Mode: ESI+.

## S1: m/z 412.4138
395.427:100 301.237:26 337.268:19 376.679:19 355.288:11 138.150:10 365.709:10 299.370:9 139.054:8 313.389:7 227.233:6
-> The ion is C26H54NO2+. This scan alone may not settle the call. Some main peaks are unassigned, so the spectrum may be mixed. Elutes at 41.7 min.

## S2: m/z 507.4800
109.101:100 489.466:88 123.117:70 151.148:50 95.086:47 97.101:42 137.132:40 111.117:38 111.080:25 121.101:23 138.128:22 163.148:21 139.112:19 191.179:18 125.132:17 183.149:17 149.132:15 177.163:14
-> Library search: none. Formula: undetermined. By mass alone: 163.148 C12H19+, 151.148 C11H19+, 149.132 C11H17+, 138.128 C9H16N+, 137.132 C10H17+, 125.132 C9H17+, 123.117 C9H15+, 121.101 C9H13+, 111.117 C8H15+, 109.101 C8H13+, 97.101 C7H13+, 95.086 C7H11+. Elutes at 41.7 min.

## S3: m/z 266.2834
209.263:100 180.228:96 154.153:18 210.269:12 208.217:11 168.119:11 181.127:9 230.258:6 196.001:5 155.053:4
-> Ion formula probably C18H36N+. Some main peaks are unassigned, so the spectrum may be mixed. Elutes at 41.7 min.

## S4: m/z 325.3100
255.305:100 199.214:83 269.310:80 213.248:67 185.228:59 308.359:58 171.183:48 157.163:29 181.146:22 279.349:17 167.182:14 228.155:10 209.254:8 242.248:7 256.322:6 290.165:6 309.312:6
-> The ion is C21H41O2+. This scan alone may not settle the call. Some main peaks are unassigned, so the spectrum may be mixed. Elutes at 41.8 min.

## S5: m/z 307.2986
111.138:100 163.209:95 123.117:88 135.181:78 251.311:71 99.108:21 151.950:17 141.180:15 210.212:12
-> The ion is C21H39O+. This scan alone may not settle the call. Some main peaks are unassigned, so the spectrum may be mixed. Elutes at 41.8 min.

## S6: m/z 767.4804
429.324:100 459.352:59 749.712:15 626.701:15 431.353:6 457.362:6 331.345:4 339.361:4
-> Ion C40H73NaO10P+, likely [M+Na]+ of C40H73O10P; structure open. Likely class: Glycerophospholipids. This scan alone may not settle the call. Estimated probability 0.87. Elutes at 41.8 min.
Peaks: 431.353: C28H47O3+; 339.361: C23H47O+

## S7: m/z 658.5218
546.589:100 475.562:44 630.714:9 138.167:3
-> Reads as inorganic or metal-containing ion. Estimated probability 0.80. Elutes at 41.8 min.

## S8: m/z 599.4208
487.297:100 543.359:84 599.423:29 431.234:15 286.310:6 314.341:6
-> Ion C37H60O4P+, likely [M+H]+ of C37H59O4P; structure open. Estimated probability 0.84. Elutes at 41.9 min.
Peaks: 599.423: C37H60O4P+ (precursor); 543.359: C33H52O4P+ (C4H8 lost); 487.297: C29H44O4P+ (C8H16 lost); 431.234: C25H36O4P+ (C12H24 lost)

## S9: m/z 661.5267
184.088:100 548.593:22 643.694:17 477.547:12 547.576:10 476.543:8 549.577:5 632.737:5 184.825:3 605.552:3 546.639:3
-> Ion formula probably C36H74N2O6P+. This scan alone may not settle the call. Estimated probability 0.65. Elutes at 41.9 min.

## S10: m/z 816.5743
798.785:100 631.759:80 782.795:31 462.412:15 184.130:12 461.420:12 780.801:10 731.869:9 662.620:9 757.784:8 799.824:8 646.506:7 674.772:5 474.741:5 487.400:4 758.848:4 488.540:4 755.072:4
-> Ion formula probably C44H83NO10P+. This scan alone may not settle the call. Some main peaks are unassigned, so the spectrum may be mixed. Elutes at 42.0 min.

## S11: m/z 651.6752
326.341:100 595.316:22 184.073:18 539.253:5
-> Ion formula probably C42H87N2O2+. Estimated probability 0.70. Elutes at 42.1 min.
Peaks: 326.341: C21H44NO+

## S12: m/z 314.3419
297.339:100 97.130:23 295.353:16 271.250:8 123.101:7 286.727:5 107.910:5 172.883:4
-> Ion formula probably C20H44NO+. This scan alone may not settle the call. Estimated probability 0.69. Elutes at 42.2 min.
Candidates for C20H43NO [M+H]+, with the chance of each: Paecilaminol, CCC(C)CC(C)CCCCCCCCCCC(O)C(C)N: 0.17; something else: 0.83

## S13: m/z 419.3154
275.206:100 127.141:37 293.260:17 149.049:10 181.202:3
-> Ion formula probably C26H43O4+. This scan alone may not settle the call. Some main peaks are unassigned, so the spectrum may be mixed. Elutes at 42.2 min.

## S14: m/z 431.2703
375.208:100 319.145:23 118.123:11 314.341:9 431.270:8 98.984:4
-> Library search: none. Formula: undetermined. Neutral losses: C4H8 to 375.208. By mass alone: 118.123 C6H16NO+. Elutes at 42.2 min.

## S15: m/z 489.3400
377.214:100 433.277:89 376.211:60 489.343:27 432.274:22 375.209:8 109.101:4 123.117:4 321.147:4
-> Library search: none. Tentative formulas, best first: C26H49O8+, score 0.52. If right, neutral C26H48O8, [M+H]+. Under C26H49O8+: fragment formulas: 433.277 C22H41O8+, 377.214 C18H33O8+. Neutral losses: C4H8 to 433.277. Elutes at 42.4 min.

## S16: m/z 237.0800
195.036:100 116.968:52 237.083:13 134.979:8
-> Reads as calcium adduct ion (CaC8H21O3S+). Estimated probability 0.93. Elutes at 42.5 min.

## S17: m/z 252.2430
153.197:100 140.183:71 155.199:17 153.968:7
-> The ion is C15H30N3+. This scan alone may not settle the call. Some main peaks are unassigned, so the spectrum may be mixed. Elutes at 42.6 min.

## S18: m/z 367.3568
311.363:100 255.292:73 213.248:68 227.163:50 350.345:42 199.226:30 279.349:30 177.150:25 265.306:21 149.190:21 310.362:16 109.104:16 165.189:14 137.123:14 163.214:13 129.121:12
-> Ion formula probably C24H47O2+. This scan alone may not settle the call. Some main peaks are unassigned, so the spectrum may be mixed. Elutes at 42.6 min.

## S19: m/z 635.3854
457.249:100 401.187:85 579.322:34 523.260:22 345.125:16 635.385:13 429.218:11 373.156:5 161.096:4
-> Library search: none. Tentative formulas, best first: C39H56O5P+, score 0.12. Neutral losses: C4H8 to 579.322. Elutes at 42.7 min.

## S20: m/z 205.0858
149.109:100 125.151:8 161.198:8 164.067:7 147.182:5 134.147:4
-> Ion formula probably C12H13O3+. This scan alone may not settle the call. Some main peaks are unassigned, so the spectrum may be mixed. Elutes at 42.7 min.

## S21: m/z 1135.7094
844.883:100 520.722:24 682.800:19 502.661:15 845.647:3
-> Ion formula probably C57H103N2O20+. This scan alone may not settle the call. Some main peaks are unassigned, so the spectrum may be mixed. Elutes at 42.8 min.

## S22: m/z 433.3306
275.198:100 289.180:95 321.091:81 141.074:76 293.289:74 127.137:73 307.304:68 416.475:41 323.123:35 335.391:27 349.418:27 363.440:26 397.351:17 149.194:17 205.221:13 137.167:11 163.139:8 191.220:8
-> Ion formula probably C27H45O4+. Some main peaks are unassigned, so the spectrum may be mixed. Elutes at 42.9 min.

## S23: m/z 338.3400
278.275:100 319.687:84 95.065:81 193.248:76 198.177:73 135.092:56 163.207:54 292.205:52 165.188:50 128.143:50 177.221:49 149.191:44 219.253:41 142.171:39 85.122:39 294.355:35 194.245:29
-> Ion formula probably C22H44NO+. This scan alone may not settle the call. Some main peaks are unassigned, so the spectrum may be mixed. Elutes at 43.1 min.

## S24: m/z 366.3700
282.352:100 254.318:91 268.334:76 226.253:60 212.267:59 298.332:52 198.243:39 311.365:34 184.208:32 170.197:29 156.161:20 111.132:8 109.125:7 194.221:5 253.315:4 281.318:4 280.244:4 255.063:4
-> Ion formula probably C24H48NO+. This scan alone may not settle the call. Some main peaks are unassigned, so the spectrum may be mixed. Elutes at 43.1 min.

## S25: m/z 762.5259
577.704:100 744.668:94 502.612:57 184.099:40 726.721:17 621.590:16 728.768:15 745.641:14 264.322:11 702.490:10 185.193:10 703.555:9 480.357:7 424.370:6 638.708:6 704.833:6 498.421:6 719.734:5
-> Ion formula probably C40H77NO10P+. Some main peaks are unassigned, so the spectrum may be mixed. Elutes at 43.1 min.

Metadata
Organism or sample type: Homo sapiens
Instrument: LTQ Orbitrap Velos
Material: primary human airway epithelial cells
Treatment: mock infection
Method: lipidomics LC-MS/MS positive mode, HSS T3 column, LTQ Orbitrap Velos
Time: 24 h
Dataset: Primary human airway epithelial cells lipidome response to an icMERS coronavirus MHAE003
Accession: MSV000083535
